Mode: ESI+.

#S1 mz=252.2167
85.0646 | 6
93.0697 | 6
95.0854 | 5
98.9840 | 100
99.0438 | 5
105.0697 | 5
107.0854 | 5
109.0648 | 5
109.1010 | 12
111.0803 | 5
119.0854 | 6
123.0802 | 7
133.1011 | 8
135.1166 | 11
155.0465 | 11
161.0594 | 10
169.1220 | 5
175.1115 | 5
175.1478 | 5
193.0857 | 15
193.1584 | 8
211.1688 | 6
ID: Ion formula probably C12H30NO4+. The call may need more than this one scan. Much of the strong signal is not assigned to this ion. Retention time: 3.5 min.

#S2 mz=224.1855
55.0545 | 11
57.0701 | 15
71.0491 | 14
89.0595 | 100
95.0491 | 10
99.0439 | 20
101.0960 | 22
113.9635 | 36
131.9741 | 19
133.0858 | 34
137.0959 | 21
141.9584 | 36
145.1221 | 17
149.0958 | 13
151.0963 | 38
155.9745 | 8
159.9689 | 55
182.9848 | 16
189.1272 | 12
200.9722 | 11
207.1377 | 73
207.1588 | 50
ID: [M+NH4]+ of C10H22O4, probably Triethylene glycol monobutyl ether, CCCCOCCOCCOCCO. Much of the strong signal is not assigned to this ion. Retention time: 3.5 min.

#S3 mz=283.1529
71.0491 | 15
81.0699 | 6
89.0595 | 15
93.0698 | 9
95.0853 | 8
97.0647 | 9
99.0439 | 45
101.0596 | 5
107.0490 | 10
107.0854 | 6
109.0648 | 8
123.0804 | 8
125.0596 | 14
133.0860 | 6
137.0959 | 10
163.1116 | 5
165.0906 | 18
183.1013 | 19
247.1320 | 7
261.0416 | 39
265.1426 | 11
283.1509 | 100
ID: Neutral losses: H2O to 265.1426, 2 H2O to 247.1320, C6H10O4 to 137.0959. Low-mass fragments fit 163.1116 C11H15O+, 137.0959 C9H13O+, 133.0860 C6H13O3+, 125.0596 C7H9O2+, 123.0804 C8H11O+, 109.0648 C7H9O+, 107.0854 C8H11+, 107.0490 C7H7O+, 101.0596 C5H9O2+, 99.0439 C5H7O2+, 97.0647 C6H9O+, 95.0853 C7H11+, 93.0698 C7H9+, 89.0595 C4H9O2+, 81.0699 C6H9+, 71.0491 C4H7O+. Retention time: 3.5 min.

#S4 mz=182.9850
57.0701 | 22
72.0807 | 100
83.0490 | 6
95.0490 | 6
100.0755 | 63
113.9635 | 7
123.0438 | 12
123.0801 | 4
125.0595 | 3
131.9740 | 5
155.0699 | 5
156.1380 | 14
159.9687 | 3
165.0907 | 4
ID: Likely iron adduct ion: FeC5H7N2O2+. A better scan would help confirm this. Confidence 0.86. Retention time: 3.5 min.

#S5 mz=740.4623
87.0439 | 18 = C4H7O2+
89.0595 | 100 = C4H9O2+ (*CCOCCO)
107.0701 | 3
131.0701 | 5 = C6H11O3+
133.0857 | 54 = C6H13O3+ (*CCOCCOCCO)
177.1118 | 15 = C8H17O4+ (*CCOCCOCCOCCO)
ID: [M+NH4]+ of C32H66O17, probably HO-PEG16-OH, OCCOCCOCCOCCOCCOCCOCCOCCOCCOCCOCCOCCOCCOCCOCCOCCO. Class: Organooxygen compounds. Confidence 0.84. Retention time: 3.5 min.
Candidates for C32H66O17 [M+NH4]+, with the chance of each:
  HO-PEG16-OH, OCCOCCOCCOCCOCCOCCOCCOCCOCCOCCOCCOCCOCCOCCOCCOCCO 0.84
  none of these 0.16

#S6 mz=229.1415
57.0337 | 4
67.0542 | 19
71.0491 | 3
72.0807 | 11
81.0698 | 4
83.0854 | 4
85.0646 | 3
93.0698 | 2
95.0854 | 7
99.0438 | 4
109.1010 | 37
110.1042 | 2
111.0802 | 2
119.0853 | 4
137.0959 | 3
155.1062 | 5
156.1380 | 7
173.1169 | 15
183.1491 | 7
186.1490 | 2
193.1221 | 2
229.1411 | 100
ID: Low-mass fragments fit 173.1169 C9H17O3+, 156.1380 C9H18NO+, 155.1062 C9H15O2+, 137.0959 C9H13O+, 111.0802 C7H11O+, 109.1010 C8H13+, 99.0438 C5H7O2+, 95.0854 C7H11+, 93.0698 C7H9+, 85.0646 C5H9O+, 83.0854 C6H11+, 81.0698 C6H9+, 72.0807 C4H10N+, 71.0491 C4H7O+, 67.0542 C5H7+. Retention time: 3.5 min.

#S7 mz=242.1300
57.0701 | 4 = C4H9+ (*C(C)(C)C)
71.0491 | 5 = C4H7O+
81.0698 | 3
93.0696 | 3
95.0854 | 4
97.0647 | 4 = C6H9O+
99.0803 | 5 = C6H11O+
168.0571 | 100 = C9H11ClN+
169.0608 | 4
183.1376 | 6
186.0676 | 27 = C9H13ClNO+ (*NC(C)C(O)c1cccc(Cl)c1)
242.1299 | 23 = precursor
ID: [M+H]+ of C13H20ClNO, probably threo-Dihydrobupropion, CC(NC(C)(C)C)C(O)c1cccc(Cl)c1. Class: Benzene and substituted derivatives. Confidence 0.80. Retention time: 3.5 min.
Candidates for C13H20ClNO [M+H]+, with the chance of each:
  threo-Dihydrobupropion, CC(NC(C)(C)C)C(O)c1cccc(Cl)c1 0.80
  CC(NC(C)(C)C)C(O)c1ccccc1Cl (in silico) 0.03
  none of these 0.17

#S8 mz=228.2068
67.0543 | 43 = C5H7+
71.0491 | 19 = C4H7O+
72.0807 | 79 = C4H10N+
81.0698 | 15 = C6H9+
93.0697 | 12 = C7H9+
95.0854 | 56 = C7H11+
99.0439 | 41
100.1119 | 26 = C6H14N+
109.1010 | 100 = C8H13+
119.0856 | 12 = C9H11+
123.0803 | 17 = C8H11O+
125.0959 | 12 = C8H13O+
127.1115 | 12 = C8H15O+
151.1113 | 21
156.1380 | 60 = C9H18NO+
163.9396 | 18
173.1172 | 32
181.9507 | 15
183.1490 | 68 = C10H19N2O+
193.1224 | 14
209.1513 | 14
210.1482 | 26
ID: Ion formula probably C12H26N3O+. The call may need more than this one scan. Confidence 0.80. Retention time: 3.6 min.

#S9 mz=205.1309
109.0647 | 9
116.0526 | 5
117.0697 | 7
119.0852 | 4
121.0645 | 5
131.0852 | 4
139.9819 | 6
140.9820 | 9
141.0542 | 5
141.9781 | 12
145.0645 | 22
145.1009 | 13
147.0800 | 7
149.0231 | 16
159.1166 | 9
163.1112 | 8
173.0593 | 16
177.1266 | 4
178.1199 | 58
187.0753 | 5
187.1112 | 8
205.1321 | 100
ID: Ion formula probably C10H18N2NaO+. A better scan would help confirm this. Retention time: 3.6 min.

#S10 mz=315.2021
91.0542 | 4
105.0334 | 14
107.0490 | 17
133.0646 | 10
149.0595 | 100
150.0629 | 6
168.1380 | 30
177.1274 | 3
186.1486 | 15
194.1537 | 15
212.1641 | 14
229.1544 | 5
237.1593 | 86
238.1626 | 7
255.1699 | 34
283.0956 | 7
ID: Tentative formulas, best first: C14H27N4O4+ 0.40. Low-mass fragments fit 168.1380 C10H18NO+, 107.0490 C7H7O+. Retention time: 3.6 min.

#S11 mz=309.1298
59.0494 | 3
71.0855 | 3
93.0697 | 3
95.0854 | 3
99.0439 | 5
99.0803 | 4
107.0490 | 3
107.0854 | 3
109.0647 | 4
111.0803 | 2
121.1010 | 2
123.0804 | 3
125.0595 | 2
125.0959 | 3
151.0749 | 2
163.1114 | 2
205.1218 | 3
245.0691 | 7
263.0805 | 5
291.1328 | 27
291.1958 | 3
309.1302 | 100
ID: Ion formula probably C14H22NaO6+. May be an in-source fragment. Retention time: 3.6 min.

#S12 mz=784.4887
87.0440 | 20 = C4H7O2+
89.0596 | 100 = C4H9O2+ (*CCOCCO)
107.0702 | 3
131.0702 | 5 = C6H11O3+
133.0858 | 60 = C6H13O3+ (*CCOCCOCCO)
175.0963 | 3
177.1119 | 18 = C8H17O4+ (*CCOCCOCCOCCO)
ID: [M+NH4]+ of C34H70O18, probably HO-PEG17-OH, OCCOCCOCCOCCOCCOCCOCCOCCOCCOCCOCCOCCOCCOCCOCCOCCOCCO. Class: Organooxygen compounds. Confidence 0.87. Retention time: 3.6 min.
Candidates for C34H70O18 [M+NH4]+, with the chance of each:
  HO-PEG17-OH, OCCOCCOCCOCCOCCOCCOCCOCCOCCOCCOCCOCCOCCOCCOCCOCCOCCO 0.87
  none of these 0.13

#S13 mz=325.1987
59.0493 | 20 = C3H7O+
76.0393 | 5
81.0334 | 8 = C5H5O+
81.0699 | 3 = C6H9+
93.0699 | 2 = C7H9+
95.0853 | 5 = C7H11+
97.0647 | 3 = C6H9O+
99.0439 | 6 = C5H7O2+
109.0283 | 4 = C6H5O2+
109.1012 | 4 = C8H13+
111.0803 | 3 = C7H11O+
115.0752 | 8 = C6H11O2+
117.0909 | 7 = C6H13O2+
123.0800 | 3 = C8H11O+
181.0492 | 28
182.0528 | 4
231.0535 | 3
251.2007 | 4 = C16H27O2+
289.1792 | 3
307.1874 | 3 = C16H28NaO4+
309.2276 | 3
325.1980 | 100 = precursor
ID: Ion formula probably C16H30NaO5+. Another ion of the same compound would help confirm this. Confidence 0.75. Retention time: 3.7 min.

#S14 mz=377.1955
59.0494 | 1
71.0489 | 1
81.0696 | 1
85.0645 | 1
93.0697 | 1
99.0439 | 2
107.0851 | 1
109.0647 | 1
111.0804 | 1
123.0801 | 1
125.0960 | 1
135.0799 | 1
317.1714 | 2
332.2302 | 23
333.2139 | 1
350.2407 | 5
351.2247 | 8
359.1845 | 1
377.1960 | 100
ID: Ion formula probably C21H29O6+. A better scan would help confirm this. Retention time: 3.7 min.

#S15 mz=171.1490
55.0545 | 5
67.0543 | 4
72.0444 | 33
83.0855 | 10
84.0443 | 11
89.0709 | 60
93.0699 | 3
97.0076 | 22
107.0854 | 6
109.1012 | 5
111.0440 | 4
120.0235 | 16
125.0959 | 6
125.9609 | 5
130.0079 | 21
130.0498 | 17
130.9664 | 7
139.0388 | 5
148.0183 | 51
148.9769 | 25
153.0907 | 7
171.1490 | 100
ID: Ion C9H19N2O+, likely [M+H]+ of C9H18N2O; structure open. Retention time: 3.7 min.

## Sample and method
Acquired on: Q Exactive
Run type: pooled QC
Method: C18 positive ESI Q Exactive Plus
Dataset: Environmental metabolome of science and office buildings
Tags: built environment
Accession: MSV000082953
